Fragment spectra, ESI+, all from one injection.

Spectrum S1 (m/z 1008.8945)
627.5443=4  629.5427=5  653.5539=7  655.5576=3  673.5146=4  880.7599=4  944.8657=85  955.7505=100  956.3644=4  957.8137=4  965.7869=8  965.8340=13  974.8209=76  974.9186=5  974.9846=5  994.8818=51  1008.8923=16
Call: Ion formula probably C65H118NO6+. Some main peaks are unassigned, so the spectrum may be mixed. Retention time: 10.4 min.

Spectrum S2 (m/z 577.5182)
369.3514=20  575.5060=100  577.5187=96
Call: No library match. Ranked ion formulas (unconfirmed): C37H69O4+ 0.36. Retention time: 10.4 min.

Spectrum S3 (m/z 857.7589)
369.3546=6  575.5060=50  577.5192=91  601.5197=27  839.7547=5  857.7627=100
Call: Ion formula probably C55H101O6+. Retention time: 10.4 min.
Peaks: 575.5060 C37H67O4+; 577.5192 C37H69O4+; 601.5197 C39H69O4+; 857.7627 C55H101O6+ (precursor)

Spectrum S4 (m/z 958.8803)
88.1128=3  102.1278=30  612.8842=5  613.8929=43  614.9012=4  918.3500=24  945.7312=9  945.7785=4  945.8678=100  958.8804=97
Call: Ion formula probably C61H116NO6+. Likely class: Glycerolipids. Retention time: 10.4 min.
Peaks: 945.8678 C60H115NO6+•; 958.8804 C61H116NO6+ (precursor)

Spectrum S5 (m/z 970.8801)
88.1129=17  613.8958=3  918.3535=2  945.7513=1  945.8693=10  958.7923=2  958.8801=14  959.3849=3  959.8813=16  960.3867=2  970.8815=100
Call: Ion formula probably C62H116NO6+. Retention time: 10.4 min.
Peaks: 945.8693 C60H115NO6+•; 970.8815 C62H116NO6+ (precursor)

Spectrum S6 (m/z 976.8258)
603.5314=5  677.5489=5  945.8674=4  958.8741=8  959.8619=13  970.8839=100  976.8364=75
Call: Ion formula probably C63H108NO6+. The selected precursor is its M+2 isotope peak. Retention time: 10.4 min.

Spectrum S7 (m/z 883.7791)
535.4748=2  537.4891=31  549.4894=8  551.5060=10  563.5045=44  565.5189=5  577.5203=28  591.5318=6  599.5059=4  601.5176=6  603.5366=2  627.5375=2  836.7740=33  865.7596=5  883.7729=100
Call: Ion formula probably C55H104NaO6+. Retention time: 10.4 min.
Peaks: 537.4891 C34H65O4+; 549.4894 C35H65O4+; 551.5060 C35H67O4+; 563.5045 C36H67O4+; 577.5203 C37H69O4+; 865.7596 C55H102NaO5+ (loss of H2O); 883.7729 C55H104NaO6+ (precursor)

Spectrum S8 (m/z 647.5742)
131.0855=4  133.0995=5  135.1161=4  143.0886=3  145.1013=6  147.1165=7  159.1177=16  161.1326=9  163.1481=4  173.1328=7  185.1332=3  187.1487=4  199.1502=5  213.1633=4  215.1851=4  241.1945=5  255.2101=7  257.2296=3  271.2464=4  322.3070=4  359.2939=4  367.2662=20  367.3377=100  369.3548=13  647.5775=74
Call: Probably CE 18:3, C45H74O2, as [M+H]+. Retention time: 10.5 min.
Peaks: 131.0855 C10H11+; 135.1161 C10H15+; 145.1013 C11H13+; 147.1165 C11H15+; 161.1326 C12H17+; 173.1328 C13H17+; 187.1487 C14H19+; 241.1945 C18H25+; 255.2101 C19H27+; 367.3377 C27H43+; 647.5775 C45H75O2+ (precursor)

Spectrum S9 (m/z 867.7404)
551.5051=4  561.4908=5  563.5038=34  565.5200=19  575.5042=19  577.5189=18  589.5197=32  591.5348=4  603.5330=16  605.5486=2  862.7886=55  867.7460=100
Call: Ion formula probably C54H100NaO6+. Retention time: 10.5 min.
Peaks: 551.5051 C35H67O4+; 563.5038 C36H67O4+; 565.5200 C36H69O4+; 575.5042 C37H67O4+; 589.5197 C38H69O4+; 867.7460 C54H100NaO6+ (precursor)

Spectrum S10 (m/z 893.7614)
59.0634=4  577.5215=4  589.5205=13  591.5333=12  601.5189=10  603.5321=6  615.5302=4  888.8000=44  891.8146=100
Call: Composition C56H102NaO6+; not identified further. Another ion of the same compound would help confirm this. Some main peaks are unassigned, so the spectrum may be mixed. Retention time: 10.5 min.

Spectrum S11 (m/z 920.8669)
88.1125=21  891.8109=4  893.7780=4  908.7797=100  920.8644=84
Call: Ion formula probably C58H114NO6+. Retention time: 10.5 min.

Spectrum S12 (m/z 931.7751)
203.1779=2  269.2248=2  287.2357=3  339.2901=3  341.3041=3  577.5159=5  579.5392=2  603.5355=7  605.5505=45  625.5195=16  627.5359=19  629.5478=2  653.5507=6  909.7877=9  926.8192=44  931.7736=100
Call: Ion formula probably C59H104NaO6+. Retention time: 10.5 min.
Peaks: 339.2901 C21H39O3+; 341.3041 C21H41O3+; 603.5355 C39H71O4+; 627.5359 C41H71O4+; 931.7736 C59H104NaO6+ (precursor)

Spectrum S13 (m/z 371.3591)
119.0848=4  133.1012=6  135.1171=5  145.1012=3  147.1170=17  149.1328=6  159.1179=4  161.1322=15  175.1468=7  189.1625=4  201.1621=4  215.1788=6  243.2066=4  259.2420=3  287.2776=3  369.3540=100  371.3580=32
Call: Ion formula probably C27H45+. The selected precursor is its M+2 isotope peak. Retention time: 10.5 min.

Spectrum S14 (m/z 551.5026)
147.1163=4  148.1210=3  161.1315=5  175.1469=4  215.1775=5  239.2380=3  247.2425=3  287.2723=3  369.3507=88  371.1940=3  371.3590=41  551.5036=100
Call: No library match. Formula: undetermined. Low-mass fragments fit 161.1315 C12H17+, 147.1163 C11H15+. Retention time: 10.6 min.

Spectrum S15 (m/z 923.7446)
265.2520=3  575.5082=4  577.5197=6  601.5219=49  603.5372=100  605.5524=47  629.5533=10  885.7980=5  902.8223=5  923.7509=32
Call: Ion formula probably C57H104KO6+. Retention time: 10.6 min.
Peaks: 577.5197 C37H69O4+; 601.5219 C39H69O4+; 603.5372 C39H71O4+; 605.5524 C39H73O4+; 629.5533 C41H73O4+; 923.7509 C57H104KO6+ (precursor)

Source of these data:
Run details: method: QTOF positive mode; run type: pooled QC
Study: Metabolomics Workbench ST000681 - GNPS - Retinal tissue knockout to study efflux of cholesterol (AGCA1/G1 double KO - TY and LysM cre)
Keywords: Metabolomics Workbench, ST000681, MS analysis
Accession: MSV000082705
